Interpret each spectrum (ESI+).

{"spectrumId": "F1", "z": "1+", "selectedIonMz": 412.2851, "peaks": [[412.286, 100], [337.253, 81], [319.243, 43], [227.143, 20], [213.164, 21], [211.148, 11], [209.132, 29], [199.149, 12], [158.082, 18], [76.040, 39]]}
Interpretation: Likely formula C26H41NO5 ([M+H-2H2O]+, ion C26H38NO3+). Class: Steroids and steroid derivatives. Eluted at 6.4 min.
Peak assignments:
m/z 412.286 C26H38NO3+ precursor
m/z 337.253 C24H33O+ loss of C2H5NO2
m/z 319.243 C24H31+ loss of C2H7NO3
m/z 227.143 C16H19O+
m/z 213.164 C16H21+
m/z 211.148 C16H19+
m/z 209.132 C16H17+
m/z 199.149 C15H19+
m/z 158.082 C7H12NO3+
m/z 76.040 C2H6NO2+

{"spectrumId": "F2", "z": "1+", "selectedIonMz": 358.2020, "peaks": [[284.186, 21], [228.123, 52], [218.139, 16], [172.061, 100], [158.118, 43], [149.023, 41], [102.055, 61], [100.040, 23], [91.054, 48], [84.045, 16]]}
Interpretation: Tentative composition C21H28NO4+. Eluted at 9.4 min.
Peak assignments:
m/z 228.123 C11H18NO4+
m/z 218.139 C10H20NO4+
m/z 172.061 C7H10NO4+
m/z 158.118 C8H16NO2+
m/z 149.023 C8H5O3+
m/z 102.055 C4H8NO2+
m/z 100.040 C4H6NO2+
m/z 91.054 C7H7+
m/z 84.045 C4H6NO+

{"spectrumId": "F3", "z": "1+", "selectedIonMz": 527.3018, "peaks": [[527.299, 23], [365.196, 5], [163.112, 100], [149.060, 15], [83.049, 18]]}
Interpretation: Tentative composition C31H43O7+. Another ion of the same compound would help confirm this. Eluted at 10.2 min.
Peak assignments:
m/z 527.299 C31H43O7+ precursor
m/z 365.196 C20H29O6+
m/z 163.112 C11H15O+
m/z 149.060 C9H9O2+
m/z 83.049 C5H7O+

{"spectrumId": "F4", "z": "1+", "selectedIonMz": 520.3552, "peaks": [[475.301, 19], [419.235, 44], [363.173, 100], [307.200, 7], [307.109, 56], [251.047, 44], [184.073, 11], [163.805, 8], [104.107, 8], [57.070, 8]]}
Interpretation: Tentatively bis(2,4-ditert-butylphenyl) ethyl phosphate, CCOP(=O)(Oc1ccc(C(C)(C)C)cc1C(C)(C)C)Oc1ccc(C(C)(C)C)cc1C(C)(C)C (C30H47O4P, [M+NH4]+). Eluted at 10.3 min.
Chance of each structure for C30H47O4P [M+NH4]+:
bis(2,4-ditert-butylphenyl) ethyl phosphate, CCOP(=O)(Oc1ccc(C(C)(C)C)cc1C(C)(C)C)Oc1ccc(C(C)(C)C)cc1C(C)(C)C: 0.63
not listed: 0.37
Peak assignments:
m/z 419.235 C24H36O4P+
m/z 363.173 C20H28O4P+
m/z 307.109 C16H20O4P+
m/z 251.047 C12H12O4P+
m/z 184.073 C5H15NO4P+
m/z 57.070 C4H9+

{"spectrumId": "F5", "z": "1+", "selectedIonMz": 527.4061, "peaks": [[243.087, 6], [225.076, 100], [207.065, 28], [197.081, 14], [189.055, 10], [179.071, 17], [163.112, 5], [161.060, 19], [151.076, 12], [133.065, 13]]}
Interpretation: No confident formula. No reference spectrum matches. Eluted at 10.3 min.

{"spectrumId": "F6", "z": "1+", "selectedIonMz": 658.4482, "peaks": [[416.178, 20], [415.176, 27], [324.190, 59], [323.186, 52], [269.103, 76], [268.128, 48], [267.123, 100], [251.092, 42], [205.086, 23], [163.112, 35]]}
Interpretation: No confident formula. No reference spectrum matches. Eluted at 10.3 min.

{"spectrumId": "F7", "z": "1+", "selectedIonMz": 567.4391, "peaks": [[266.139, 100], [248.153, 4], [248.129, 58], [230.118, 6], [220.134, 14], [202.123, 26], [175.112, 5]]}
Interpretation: Tentative composition C32H59N2O6+. Eluted at 10.8 min.
Peak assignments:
m/z 266.139 C14H20NO4+
m/z 248.129 C14H18NO3+
m/z 230.118 C14H16NO2+
m/z 220.134 C13H18NO2+
m/z 202.123 C13H16NO+
m/z 175.112 C12H15O+

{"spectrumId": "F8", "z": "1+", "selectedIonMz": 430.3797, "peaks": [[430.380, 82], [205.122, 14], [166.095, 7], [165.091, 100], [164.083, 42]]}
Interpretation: No confident formula. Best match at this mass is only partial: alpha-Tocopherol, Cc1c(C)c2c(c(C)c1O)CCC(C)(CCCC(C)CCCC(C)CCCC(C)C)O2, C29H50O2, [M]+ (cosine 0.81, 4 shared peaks). Eluted at 11.6 min.

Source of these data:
Sample origin: Mus musculus
Mass spectrometer: Q Exactive
Preparation in this study: Microflow LC on a Q Exactive.
Study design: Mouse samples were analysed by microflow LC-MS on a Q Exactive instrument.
This injection: method: microflow LC, Q Exactive
Data set: 07192021 samples QE data
